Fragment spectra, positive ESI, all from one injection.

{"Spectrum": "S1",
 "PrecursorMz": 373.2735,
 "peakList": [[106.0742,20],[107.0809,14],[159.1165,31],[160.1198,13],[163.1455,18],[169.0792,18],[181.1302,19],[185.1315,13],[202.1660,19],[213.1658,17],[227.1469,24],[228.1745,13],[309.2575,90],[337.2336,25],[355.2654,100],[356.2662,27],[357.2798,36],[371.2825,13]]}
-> The ion is C24H37O3+. Much of the strong signal is not assigned to this ion. Eluted at 235 s.

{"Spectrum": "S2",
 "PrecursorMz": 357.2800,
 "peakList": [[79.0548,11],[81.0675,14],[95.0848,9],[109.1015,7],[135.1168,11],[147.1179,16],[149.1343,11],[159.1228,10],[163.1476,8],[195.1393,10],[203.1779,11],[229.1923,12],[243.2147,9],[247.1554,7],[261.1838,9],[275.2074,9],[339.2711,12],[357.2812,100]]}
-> The ion is C24H37O2+. Eluted at 230 s.

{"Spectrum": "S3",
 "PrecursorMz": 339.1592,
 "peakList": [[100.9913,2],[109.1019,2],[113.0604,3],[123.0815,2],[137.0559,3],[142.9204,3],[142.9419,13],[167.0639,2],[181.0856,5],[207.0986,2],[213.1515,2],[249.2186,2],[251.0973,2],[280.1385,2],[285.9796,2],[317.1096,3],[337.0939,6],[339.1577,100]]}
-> Ion formula probably C21H23O4+. Eluted at 290 s.

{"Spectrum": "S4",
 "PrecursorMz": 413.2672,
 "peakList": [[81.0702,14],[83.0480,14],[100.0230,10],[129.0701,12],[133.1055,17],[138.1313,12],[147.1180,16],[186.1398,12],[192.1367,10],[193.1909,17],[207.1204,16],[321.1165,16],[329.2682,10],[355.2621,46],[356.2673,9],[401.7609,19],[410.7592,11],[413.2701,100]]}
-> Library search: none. No formula scored well. Small ions: 129.0701 C10H9+, 81.0702 C6H9+. Eluted at 254 s.

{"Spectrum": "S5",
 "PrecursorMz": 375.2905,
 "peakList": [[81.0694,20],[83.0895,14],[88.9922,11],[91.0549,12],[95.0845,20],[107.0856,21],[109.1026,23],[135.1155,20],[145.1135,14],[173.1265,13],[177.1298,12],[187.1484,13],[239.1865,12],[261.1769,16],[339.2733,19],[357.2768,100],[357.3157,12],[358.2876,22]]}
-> The ion is C24H39O3+. Eluted at 320 s.

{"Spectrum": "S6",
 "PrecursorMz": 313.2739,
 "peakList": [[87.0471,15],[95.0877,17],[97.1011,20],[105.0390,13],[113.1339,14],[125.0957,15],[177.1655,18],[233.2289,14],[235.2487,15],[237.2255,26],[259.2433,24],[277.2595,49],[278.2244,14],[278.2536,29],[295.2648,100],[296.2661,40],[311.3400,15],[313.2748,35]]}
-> The ion is C19H37O3+. Much of the strong signal is not assigned to this ion. Eluted at 306 s.

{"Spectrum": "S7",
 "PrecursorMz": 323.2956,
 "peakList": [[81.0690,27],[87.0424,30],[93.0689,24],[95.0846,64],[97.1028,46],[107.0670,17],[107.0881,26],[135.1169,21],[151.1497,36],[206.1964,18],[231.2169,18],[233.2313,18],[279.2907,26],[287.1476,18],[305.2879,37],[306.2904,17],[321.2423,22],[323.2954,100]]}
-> Ion formula probably C21H39O2+. Much of the strong signal is not assigned to this ion. Eluted at 342 s.

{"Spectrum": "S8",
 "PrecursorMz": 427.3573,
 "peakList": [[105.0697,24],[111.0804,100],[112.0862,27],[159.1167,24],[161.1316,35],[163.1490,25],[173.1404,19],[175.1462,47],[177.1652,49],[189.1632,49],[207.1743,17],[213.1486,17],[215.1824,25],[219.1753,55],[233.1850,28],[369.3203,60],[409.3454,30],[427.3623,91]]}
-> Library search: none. No formula scored well. Precursor loses H2O to 409.3454. Small ions: 163.1490 C12H19+, 161.1316 C12H17+, 159.1167 C12H15+, 105.0697 C8H9+. Eluted at 297 s.

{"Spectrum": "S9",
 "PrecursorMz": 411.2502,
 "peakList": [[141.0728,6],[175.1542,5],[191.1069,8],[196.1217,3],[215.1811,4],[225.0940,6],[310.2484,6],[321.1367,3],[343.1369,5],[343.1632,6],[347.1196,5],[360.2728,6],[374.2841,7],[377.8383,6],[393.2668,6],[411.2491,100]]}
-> Ion formula probably C24H36NaO4+. This scan alone may not settle the call. Eluted at 237 s.

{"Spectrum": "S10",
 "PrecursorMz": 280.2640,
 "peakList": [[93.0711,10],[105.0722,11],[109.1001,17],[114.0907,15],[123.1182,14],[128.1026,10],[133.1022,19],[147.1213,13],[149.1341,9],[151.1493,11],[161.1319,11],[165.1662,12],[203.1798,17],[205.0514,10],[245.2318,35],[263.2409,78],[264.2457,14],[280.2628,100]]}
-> Ion formula probably C18H34NO+. Eluted at 348 s.

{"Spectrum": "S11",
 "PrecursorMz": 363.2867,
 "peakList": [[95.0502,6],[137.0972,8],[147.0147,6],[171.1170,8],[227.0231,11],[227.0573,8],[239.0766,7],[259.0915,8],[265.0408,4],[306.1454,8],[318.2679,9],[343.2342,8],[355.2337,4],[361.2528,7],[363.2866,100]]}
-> The ion is C21H40NaO3+. This ion alone may not settle the call. Eluted at 342 s.

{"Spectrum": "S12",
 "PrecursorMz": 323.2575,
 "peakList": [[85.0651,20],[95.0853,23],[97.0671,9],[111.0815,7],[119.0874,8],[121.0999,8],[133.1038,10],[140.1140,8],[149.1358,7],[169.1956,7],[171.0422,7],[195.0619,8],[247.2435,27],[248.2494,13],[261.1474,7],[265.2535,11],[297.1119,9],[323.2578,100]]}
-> The ion is C20H35O3+. Eluted at 327 s.

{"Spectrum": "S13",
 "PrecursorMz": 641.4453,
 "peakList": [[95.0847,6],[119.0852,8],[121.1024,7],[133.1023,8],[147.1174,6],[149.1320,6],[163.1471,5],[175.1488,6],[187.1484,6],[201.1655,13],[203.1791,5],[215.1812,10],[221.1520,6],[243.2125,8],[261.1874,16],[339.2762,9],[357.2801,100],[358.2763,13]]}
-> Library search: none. No formula scored well. Small ions: 149.1320 C11H17+, 147.1174 C11H15+, 119.0852 C9H11+. Eluted at 228 s.

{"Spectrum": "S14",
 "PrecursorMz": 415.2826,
 "peakList": [[108.0862,8],[121.0991,12],[133.1084,10],[134.1064,14],[141.0885,10,"C6H14NaO2+"],[181.1226,11,"C11H17O2+"],[189.1693,14],[195.1088,8],[245.0647,9],[247.1705,10,"C16H23O2+ loss of C8H17NaO2"],[249.1709,9],[339.2643,15,"C22H36NaO+ loss of C2H4O3"],[357.1585,8],[357.2804,69,"C24H37O2+ loss of H3NaO2"],[358.2668,15],[413.2486,10],[413.3066,9],[415.2827,100,"C24H40NaO4+ precursor"]]}
-> Ion C24H40NaO4+, likely [M+Na]+ of C24H40O4; structure open. Estimated probability 0.72. Eluted at 251 s.
Ranked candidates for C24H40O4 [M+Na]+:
- Deoxycholic acid, CC(CCC(=O)O)C1CCC2C3CCC4CC(O)CCC4(C)C3CC(O)C12C (10%)
- ChenoDeoxyCholic acid, CC(CCC(=O)O)C1CCC2C3C(O)CC4CC(O)CCC4(C)C3CCC12C (6%)
- not listed (84%)

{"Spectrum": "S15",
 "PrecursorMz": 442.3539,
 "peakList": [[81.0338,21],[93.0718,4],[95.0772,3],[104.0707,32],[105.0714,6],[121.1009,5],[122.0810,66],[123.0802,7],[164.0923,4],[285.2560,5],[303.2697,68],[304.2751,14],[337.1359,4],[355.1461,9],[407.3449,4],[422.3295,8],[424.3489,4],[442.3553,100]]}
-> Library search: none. Ranked ion formulas (unconfirmed): C25H48NO5+ 0.58. If C25H48NO5+: main product ions: 164.0923 C6H14NO4+, 123.0802 C8H11O+, 122.0810 C4H12NO3+, 121.1009 C9H13+, 104.0707 C4H10NO2+, 81.0338 C5H5O+. Eluted at 272 s.

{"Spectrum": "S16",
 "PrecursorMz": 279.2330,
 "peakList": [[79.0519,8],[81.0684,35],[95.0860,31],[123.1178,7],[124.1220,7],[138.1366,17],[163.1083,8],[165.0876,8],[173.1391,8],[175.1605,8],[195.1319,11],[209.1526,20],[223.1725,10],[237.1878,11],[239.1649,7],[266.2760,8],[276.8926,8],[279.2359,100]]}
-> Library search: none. No formula scored well. Small ions: 123.1178 C9H15+, 95.0860 C7H11+. Eluted at 285 s.

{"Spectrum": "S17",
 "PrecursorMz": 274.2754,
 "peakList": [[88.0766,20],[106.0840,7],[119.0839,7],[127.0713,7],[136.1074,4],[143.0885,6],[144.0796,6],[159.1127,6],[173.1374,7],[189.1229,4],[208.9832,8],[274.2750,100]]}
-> Ion formula probably C16H36NO2+. Eluted at 228 s.

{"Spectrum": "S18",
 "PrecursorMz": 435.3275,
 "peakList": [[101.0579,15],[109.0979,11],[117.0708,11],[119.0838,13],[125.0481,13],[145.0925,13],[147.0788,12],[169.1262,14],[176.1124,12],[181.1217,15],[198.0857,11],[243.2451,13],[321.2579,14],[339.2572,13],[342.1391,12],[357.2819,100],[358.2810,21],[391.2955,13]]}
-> Ion formula probably C30H43O2+. This scan alone may not settle the call. Much of the strong signal is not assigned to this ion. Eluted at 229 s.

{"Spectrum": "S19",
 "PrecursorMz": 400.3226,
 "peakList": [[81.0686,26],[83.0854,16,"C6H11+"],[93.0711,26],[95.0849,34,"C7H11+"],[107.0853,42,"C8H11+"],[109.1023,25],[121.1014,39,"C9H13+"],[123.1139,25],[135.1159,45,"C10H15+"],[145.1034,17],[149.1341,34],[151.1137,17],[161.1311,23],[245.2248,30,"C18H29+ loss of C8H13NO2"],[249.1871,33],[323.2755,35],[359.2933,100,"C24H39O2+ loss of C2H3N"],[360.2947,25]]}
-> Ion formula probably C26H42NO2+. This scan alone may not settle the call. Estimated probability 0.86. Eluted at 311 s.

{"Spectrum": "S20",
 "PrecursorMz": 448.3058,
 "peakList": [[145.1011,4,"C11H13+"],[147.1185,8],[199.1487,7,"C15H19+"],[201.1598,3],[232.9645,4],[325.2525,22,"C23H33O+ loss of C3H9NO4"],[326.2598,3],[341.1341,7],[353.2467,8,"C24H33O2+ loss of C2H9NO3"],[359.1413,4],[371.2585,100,"C24H35O3+ loss of C2H7NO2"],[372.2618,25],[373.2703,7],[389.2713,27],[390.2725,10]]}
-> Ion C26H42NO5+, likely [M+NH4]+ of C26H38O5; structure open. Estimated probability 0.81. Eluted at 236 s.

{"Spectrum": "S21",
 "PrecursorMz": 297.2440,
 "peakList": [[92.9869,9],[99.0798,24,"C6H11O+ loss of C12H22O2"],[125.0965,17,"C8H13O+ loss of C10H20O2"],[139.1111,16,"C9H15O+ loss of C9H18O2"],[147.1125,9],[151.1611,11],[163.1510,11],[181.1661,10],[195.1727,9],[238.9645,10],[257.2510,18],[261.2216,21,"C18H29O+ loss of 2 H2O"],[265.7842,9],[277.2168,15],[279.2324,100,"C18H31O2+ loss of H2O"],[280.2413,33],[283.2591,14],[289.6924,9]]}
-> Ion formula probably C18H33O3+. Estimated probability 0.84. Eluted at 317 s.

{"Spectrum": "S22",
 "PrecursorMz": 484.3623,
 "peakList": [[81.0352,3],[83.0538,2],[86.0613,3],[86.0843,2],[104.0702,18,"C4H10NO2+"],[105.0752,4],[122.0813,26,"C4H12NO3+"],[123.0821,4],[268.1153,2],[285.2601,2],[290.2215,2],[303.2688,10,"C21H35O+ loss of C6H15NO5"],[304.2735,4],[313.2758,2],[339.2736,3],[388.1906,2],[466.3566,5],[484.3654,100,"C27H50NO6+ precursor"]]}
-> Ion formula probably C27H50NO6+. This scan alone may not settle the call. Estimated probability 0.73. Eluted at 294 s.

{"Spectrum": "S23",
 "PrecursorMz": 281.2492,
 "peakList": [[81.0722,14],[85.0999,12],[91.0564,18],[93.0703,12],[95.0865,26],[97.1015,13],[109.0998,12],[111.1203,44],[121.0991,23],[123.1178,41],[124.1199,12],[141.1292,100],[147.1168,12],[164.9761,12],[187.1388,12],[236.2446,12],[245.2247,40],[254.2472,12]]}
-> Ion formula probably C18H33O2+. Much of the strong signal is not assigned to this ion. Eluted at 339 s.

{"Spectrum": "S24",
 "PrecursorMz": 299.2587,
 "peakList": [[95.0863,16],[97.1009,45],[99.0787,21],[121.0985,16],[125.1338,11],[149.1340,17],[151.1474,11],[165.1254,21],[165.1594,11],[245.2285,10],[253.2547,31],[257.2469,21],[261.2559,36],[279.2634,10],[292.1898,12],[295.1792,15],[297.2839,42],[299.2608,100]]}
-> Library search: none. No formula scored well. Precursor loses C2H2O to 257.2469. Small ions: 151.1474 C11H19+, 97.1009 C7H13+, 95.0863 C7H11+. Eluted at 332 s.

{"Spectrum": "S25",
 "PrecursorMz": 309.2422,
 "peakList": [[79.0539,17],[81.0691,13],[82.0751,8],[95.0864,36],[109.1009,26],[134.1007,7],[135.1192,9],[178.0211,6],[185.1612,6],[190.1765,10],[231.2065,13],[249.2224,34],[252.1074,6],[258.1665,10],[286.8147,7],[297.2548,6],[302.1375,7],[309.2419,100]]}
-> The ion is C19H33O3+. Eluted at 281 s.
